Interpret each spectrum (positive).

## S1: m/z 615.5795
strong (>30%): 615.5792 [C38H76N2NaO2+ precursor]
weak (<5%): 300.9649 135.1161 133.1009 [C10H13+] 121.1012 [C9H13+] 119.0853 [C9H11+] 109.1012 [C8H13+] 107.0855 [C8H11+] 105.0700 [C8H9+] 95.0858 [C7H11+] 93.0700 [C7H9+] 91.0546 [C7H7+] 81.0705 [C6H9+] 79.0548 [C6H7+] 71.0860 [C5H11+] 69.0704 [C5H9+] 67.0550 [C5H7+]
Call: Likely CCCCCCCCCCCCCCCCCC(=O)NCCNC(=O)CCCCCCCCCCCCCCCCC or a close isomer (C38H76N2O2, [M+Na]+). Class: Fatty Acyls. Another ion of the same compound would help confirm this. Confidence 0.71. RT 11.5 min. Energy setting: 40.

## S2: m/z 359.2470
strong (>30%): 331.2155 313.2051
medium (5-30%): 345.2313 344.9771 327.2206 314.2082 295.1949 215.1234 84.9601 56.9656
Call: Neutral losses: C2H4 to 331.2155, C2H6O to 313.2051. No formula scored well. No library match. RT 11.5 min. Energy setting: 40.

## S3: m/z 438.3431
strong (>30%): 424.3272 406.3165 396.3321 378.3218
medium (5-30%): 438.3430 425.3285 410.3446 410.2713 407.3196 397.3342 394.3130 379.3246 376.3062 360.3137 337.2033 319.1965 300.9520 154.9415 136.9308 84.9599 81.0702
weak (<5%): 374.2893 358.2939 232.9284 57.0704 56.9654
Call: Neutral losses: C2H4O2 to 378.3218. Low-mass fragments fit 81.0702 C6H9+. No formula scored well. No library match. RT 11.5 min. Energy setting: 40.

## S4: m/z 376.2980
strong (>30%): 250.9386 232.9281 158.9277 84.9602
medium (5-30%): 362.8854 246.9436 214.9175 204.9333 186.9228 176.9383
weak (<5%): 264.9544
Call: Ion formula C22H43KNO+; adduct and structure open. Another ion of the same compound would help confirm this. Much of the strong signal is not assigned to this ion. The spectrum may be mixed. RT 11.5 min. Energy setting: 40.

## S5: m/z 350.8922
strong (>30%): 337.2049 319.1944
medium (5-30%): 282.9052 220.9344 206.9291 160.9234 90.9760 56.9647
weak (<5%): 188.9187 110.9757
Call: Likely inorganic or metal-containing ion. Confidence 0.80. RT 11.5 min. Energy setting: 40.

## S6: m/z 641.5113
strong (>30%): 641.5108 [C39H70NaO5+ precursor]
weak (<5%): 361.2703 359.2549 339.2895 303.2291 [C18H32NaO2+] 300.9669 95.0860 [C7H11+] 83.0859 [C6H11+] 81.0702 [C6H9+] 69.0704 [C5H9+] 67.0549 [C5H7+]
Call: Best ion formula, uncertain: C39H70NaO5+. This scan alone may not settle the call. Confidence 0.74. RT 11.5 min. Energy setting: 40.

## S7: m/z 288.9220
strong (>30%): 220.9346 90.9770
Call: Likely inorganic or metal-containing ion. Confidence 0.80. RT 11.5 min. Energy setting: 40.

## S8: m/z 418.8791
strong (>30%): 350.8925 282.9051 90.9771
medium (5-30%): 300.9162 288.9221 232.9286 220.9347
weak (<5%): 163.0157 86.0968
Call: Likely inorganic or metal-containing ion. Confidence 0.80. RT 11.5 min. Energy setting: 40.

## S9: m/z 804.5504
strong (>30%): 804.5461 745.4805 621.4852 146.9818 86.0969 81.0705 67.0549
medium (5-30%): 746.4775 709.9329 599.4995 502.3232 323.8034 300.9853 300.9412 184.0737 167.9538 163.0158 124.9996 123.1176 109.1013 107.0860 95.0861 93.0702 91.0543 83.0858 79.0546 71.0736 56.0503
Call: Neutral losses: C3H9N to 745.4805. Low-mass fragments fit 123.1176 C9H15+, 109.1013 C8H13+, 107.0860 C8H11+, 95.0861 C7H11+, 93.0702 C7H9+, 91.0543 C7H7+, 86.0969 C5H12N+, 83.0858 C6H11+, 81.0705 C6H9+, 79.0546 C6H7+, 67.0549 C5H7+, 56.0503 C3H6N+. No formula scored well. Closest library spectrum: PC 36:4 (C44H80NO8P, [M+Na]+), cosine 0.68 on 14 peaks; too weak to name it. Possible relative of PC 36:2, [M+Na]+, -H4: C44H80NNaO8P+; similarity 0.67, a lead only. RT 11.5 min. Energy setting: 40.

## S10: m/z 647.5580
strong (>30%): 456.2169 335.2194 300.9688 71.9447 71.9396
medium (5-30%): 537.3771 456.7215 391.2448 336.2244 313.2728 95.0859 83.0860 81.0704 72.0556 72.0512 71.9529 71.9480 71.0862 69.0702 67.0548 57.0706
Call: Low-mass fragments fit 95.0859 C7H11+, 83.0860 C6H11+, 81.0704 C6H9+, 72.0556 C2H6N3+, 71.0862 C5H11+, 69.0702 C5H9+, 67.0548 C5H7+, 57.0706 C4H9+. No formula scored well. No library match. The spectrum may be mixed. RT 11.5 min. Energy setting: 40.

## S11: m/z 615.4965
strong (>30%): 615.4881
medium (5-30%): 300.9607 81.0704 [C6H9+]
weak (<5%): 121.1011 [C9H13+] 109.1013 [C8H13+] 107.0854 [C8H11+] 105.0700 [C8H9+] 95.0861 [C7H11+] 93.0704 [C7H9+] 79.0548 [C6H7+] 67.0547 [C5H7+] 55.0548 [C4H7+]
Call: Likely formula C39H66O5 ([M+H]+, ion C39H67O5+). This scan alone may not settle the call. Confidence 0.79. The spectrum may be mixed. RT 11.5 min. Energy setting: 40.

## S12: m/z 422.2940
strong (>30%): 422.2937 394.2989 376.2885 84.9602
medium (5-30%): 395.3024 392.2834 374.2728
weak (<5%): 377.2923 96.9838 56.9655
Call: Neutral losses: CO to 394.2989, CH2O to 392.2834, CH2O2 to 376.2885. No formula scored well. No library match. RT 11.5 min. Energy setting: 40.

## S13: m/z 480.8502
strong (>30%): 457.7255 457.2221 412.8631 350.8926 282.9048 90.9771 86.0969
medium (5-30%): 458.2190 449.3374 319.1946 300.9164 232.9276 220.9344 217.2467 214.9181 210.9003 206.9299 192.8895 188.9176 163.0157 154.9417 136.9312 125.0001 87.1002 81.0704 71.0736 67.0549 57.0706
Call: Low-mass fragments fit 86.0969 C5H12N+, 81.0704 C6H9+, 67.0549 C5H7+, 57.0706 C4H9+. Often a marker: 86.0969 (leucine or isoleucine immonium); isomers are possible. No formula scored well. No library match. RT 11.5 min. Energy setting: 40.

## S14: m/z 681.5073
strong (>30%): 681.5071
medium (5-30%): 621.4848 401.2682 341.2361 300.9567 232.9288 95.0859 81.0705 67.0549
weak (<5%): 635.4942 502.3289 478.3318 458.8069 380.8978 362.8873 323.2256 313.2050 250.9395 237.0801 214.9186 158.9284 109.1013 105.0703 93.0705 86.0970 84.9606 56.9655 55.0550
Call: Low-mass fragments fit 109.1013 C8H13+, 105.0703 C8H9+, 95.0859 C7H11+, 93.0705 C7H9+, 86.0970 C5H12N+, 81.0705 C6H9+, 67.0549 C5H7+, 55.0550 C4H7+. Often a marker: 86.0970 (leucine or isoleucine immonium); isomers are possible. No formula scored well. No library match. RT 11.5 min. Energy setting: 40.

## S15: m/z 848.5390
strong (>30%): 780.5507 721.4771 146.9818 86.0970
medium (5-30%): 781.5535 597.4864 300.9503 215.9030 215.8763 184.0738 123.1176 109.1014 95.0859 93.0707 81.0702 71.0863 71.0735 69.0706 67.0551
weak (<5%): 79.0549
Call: Low-mass fragments fit 123.1176 C9H15+, 109.1014 C8H13+, 95.0859 C7H11+, 93.0707 C7H9+, 86.0970 C5H12N+, 81.0702 C6H9+, 71.0863 C5H11+, 69.0706 C5H9+, 67.0551 C5H7+. No formula scored well. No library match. RT 11.5 min. Energy setting: 40.

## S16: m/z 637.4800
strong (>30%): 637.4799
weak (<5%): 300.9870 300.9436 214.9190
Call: Best ion formula, uncertain: C39H66NaO5+. Another ion of the same compound would help confirm this. RT 11.5 min. Energy setting: 40.

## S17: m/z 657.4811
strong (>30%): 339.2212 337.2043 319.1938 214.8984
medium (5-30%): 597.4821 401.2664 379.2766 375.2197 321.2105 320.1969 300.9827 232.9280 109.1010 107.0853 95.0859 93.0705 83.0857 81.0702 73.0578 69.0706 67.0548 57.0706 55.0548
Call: Low-mass fragments fit 109.1010 C8H13+, 107.0853 C8H11+, 95.0859 C7H11+, 93.0705 C7H9+, 83.0857 C6H11+, 81.0702 C6H9+, 69.0706 C5H9+, 67.0548 C5H7+, 57.0706 C4H9+, 55.0548 C4H7+. No formula scored well. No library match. RT 11.5 min. Energy setting: 40.

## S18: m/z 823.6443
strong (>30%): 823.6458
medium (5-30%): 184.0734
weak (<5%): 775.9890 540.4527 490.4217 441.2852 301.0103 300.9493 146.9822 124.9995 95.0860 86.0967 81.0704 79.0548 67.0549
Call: Low-mass fragments fit 95.0860 C7H11+, 86.0967 C5H12N+, 81.0704 C6H9+, 79.0548 C6H7+, 67.0549 C5H7+. No formula scored well. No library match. RT 11.5 min. Energy setting: 40.

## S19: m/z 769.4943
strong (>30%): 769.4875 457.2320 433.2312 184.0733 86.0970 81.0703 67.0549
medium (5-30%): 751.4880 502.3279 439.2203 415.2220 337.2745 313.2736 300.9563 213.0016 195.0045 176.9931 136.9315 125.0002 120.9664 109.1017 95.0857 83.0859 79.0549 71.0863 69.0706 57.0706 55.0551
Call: Low-mass fragments fit 109.1017 C8H13+, 95.0857 C7H11+, 86.0970 C5H12N+, 83.0859 C6H11+, 81.0703 C6H9+, 79.0549 C6H7+, 71.0863 C5H11+, 69.0706 C5H9+, 67.0549 C5H7+, 57.0706 C4H9+, 55.0551 C4H7+. No formula scored well. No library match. The spectrum may be mixed. RT 11.5 min. Energy setting: 40.

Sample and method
Organism or sample type: Triticum aestivum
Mass spectrometer: Thermo Q Exactive HF-X Orbitrap
Material: grain
Method: positive polarity, C18
Extract: 80% methanol
Strain: Zhoumai 22
Run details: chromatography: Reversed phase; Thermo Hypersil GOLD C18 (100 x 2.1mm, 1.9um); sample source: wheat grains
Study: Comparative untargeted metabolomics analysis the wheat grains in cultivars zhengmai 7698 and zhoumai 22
